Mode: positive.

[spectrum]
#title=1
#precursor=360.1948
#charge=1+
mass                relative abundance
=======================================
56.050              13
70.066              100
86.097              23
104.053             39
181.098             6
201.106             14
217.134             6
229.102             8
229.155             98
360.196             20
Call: Fragments: 229.155 C11H21N2O3+, 104.053 C4H10NS+, 70.066 C4H8N+. Likely formula C16H29N3O4S ([M+H]+, ion C16H30N3O4S+). Class: Carboxylic acids and derivatives. (p = 0.90). Elutes at 184 s.
Ranked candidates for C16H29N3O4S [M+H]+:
Met-Pro-Leu, CSCCC(N)C(=O)N1CCCC1C(=O)NC(CC(C)C)C(=O)O: 0.20
Met-Pro-Ile, CCC(C)C(NC(=O)C1CCCN1C(=O)C(N)CCSC)C(=O)O: 0.17
other: 0.63

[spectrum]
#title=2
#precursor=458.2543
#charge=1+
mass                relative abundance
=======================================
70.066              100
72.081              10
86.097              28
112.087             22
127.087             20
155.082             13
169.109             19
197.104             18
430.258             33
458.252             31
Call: Best ion formula, uncertain: C22H32N7O4+. (p = 0.80). Elutes at 184 s.
Ranked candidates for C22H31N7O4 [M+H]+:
N=C(N)NCCCC1NC(=O)CNC(=O)C2CCCN2C(=O)C(Cc2ccccc2)NC1=O (in silico): 0.08
N=C(N)NCCCC1NC(=O)C(Cc2ccccc2)NC(=O)C2CCCN2C(=O)CNC1=O (in silico): 0.04
other: 0.88

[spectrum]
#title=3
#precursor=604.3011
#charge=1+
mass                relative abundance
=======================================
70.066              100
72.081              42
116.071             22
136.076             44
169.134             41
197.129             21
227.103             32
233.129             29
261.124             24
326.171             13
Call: Fragments: 169.134 C9H17N2O+, 136.076 C8H10NO+, 72.081 C4H10N+, 70.066 C4H8N+. Likely beta-casochemotide-1, CC(C)C(NC(=O)C1CCCN1C(=O)C(N)Cc1ccc(O)cc1)C(=O)NC(CCC(=O)O)C(=O)N1CCCC1C(=O)O or a close isomer (C29H41N5O9, [M+H]+). Class: Polypeptides. (p = 0.77). Elutes at 185 s.
Ranked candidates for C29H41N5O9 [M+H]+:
beta-casochemotide-1, CC(C)C(NC(=O)C1CCCN1C(=O)C(N)Cc1ccc(O)cc1)C(=O)NC(CCC(=O)O)C(=O)N1CCCC1C(=O)O: 0.77
other: 0.23

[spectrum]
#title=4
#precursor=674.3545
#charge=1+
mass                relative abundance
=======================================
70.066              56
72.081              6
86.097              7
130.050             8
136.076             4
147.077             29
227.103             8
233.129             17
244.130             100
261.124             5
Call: Fragment formulas: 244.130 C10H18N3O4+, 233.129 C13H17N2O2+, 147.077 C5H11N2O3+, 70.066 C4H8N+. [M+H]+ of C32H47N7O9; a weak lead is CC(N)C(=O)NC(C(=O)N1CCCC1C(=O)NC(Cc1ccc(O)cc1)C(=O)N1CCCC1C(=O)NC(CCC(N)=O)C(=O)O)C(C)C or something close to it. Class: Carboxylic acids and derivatives. (p = 0.56). Elutes at 186 s.
Ranked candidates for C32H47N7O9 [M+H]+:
CC(N)C(=O)NC(C(=O)N1CCCC1C(=O)NC(Cc1ccc(O)cc1)C(=O)N1CCCC1C(=O)NC(CCC(N)=O)C(=O)O)C(C)C: 0.56
other: 0.44

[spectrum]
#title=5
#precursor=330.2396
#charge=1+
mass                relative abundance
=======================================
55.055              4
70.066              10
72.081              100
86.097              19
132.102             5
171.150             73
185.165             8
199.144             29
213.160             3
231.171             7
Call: Assigned ions: 199.144 C10H19N2O2+, 185.165 C10H21N2O+, 171.150 C9H19N2O+, 86.097 C5H12N+, 72.081 C4H10N+, 70.066 C4H8N+. Likely formula C16H31N3O4 ([M+H]+, ion C16H32N3O4+). (p = 0.99). Elutes at 186 s.
Ranked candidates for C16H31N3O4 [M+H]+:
Val-Val-Leu, CC(C)CC(NC(=O)C(NC(=O)C(N)C(C)C)C(C)C)C(=O)O: 0.29
Val-Val-Ile, CCC(C)C(NC(=O)C(NC(=O)C(N)C(C)C)C(C)C)C(=O)O: 0.18
other: 0.53

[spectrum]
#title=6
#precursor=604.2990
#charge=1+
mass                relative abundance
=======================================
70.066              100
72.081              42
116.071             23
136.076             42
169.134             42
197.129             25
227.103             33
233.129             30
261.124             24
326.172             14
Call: Likely beta-casochemotide-1, CC(C)C(NC(=O)C1CCCN1C(=O)C(N)Cc1ccc(O)cc1)C(=O)NC(CCC(=O)O)C(=O)N1CCCC1C(=O)O or a close isomer (C29H41N5O9, [M+H]+). Class: Polypeptides. (p = 0.77). Elutes at 188 s.
Ranked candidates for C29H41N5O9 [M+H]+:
beta-casochemotide-1, CC(C)C(NC(=O)C1CCCN1C(=O)C(N)Cc1ccc(O)cc1)C(=O)NC(CCC(=O)O)C(=O)N1CCCC1C(=O)O: 0.77
other: 0.23

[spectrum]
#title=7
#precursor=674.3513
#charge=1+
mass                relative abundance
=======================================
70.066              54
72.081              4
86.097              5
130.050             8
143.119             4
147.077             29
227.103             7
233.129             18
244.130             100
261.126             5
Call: Fragments: 244.130 C10H18N3O4+, 147.077 C5H11N2O3+, 70.066 C4H8N+. [M+H]+ of C32H47N7O9; a weak lead is CC(N)C(=O)NC(C(=O)N1CCCC1C(=O)NC(Cc1ccc(O)cc1)C(=O)N1CCCC1C(=O)NC(CCC(N)=O)C(=O)O)C(C)C or something close to it. Class: Carboxylic acids and derivatives. (p = 0.56). Elutes at 189 s.
Ranked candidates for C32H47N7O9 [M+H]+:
CC(N)C(=O)NC(C(=O)N1CCCC1C(=O)NC(Cc1ccc(O)cc1)C(=O)N1CCCC1C(=O)NC(CCC(N)=O)C(=O)O)C(C)C: 0.56
other: 0.44

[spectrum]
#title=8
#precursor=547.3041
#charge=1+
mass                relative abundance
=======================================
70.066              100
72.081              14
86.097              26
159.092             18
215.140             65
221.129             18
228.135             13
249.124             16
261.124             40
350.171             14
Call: Best ion formula, uncertain: C26H47N2O8S+. This spectrum alone may not be enough to confirm it. (p = 0.61). Elutes at 189 s.

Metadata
Mass spectrometer: Q Exactive
Preparation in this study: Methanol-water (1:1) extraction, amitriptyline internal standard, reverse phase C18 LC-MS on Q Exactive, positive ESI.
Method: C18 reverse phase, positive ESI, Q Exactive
Run type: medium control
Time: 24 h
Medium: diluted BHI
Extract: methanol-water (1:1)
Setting: anaerobic
Treatment: IQ
Title: Bacteroides thetaiotaomicron
Tags: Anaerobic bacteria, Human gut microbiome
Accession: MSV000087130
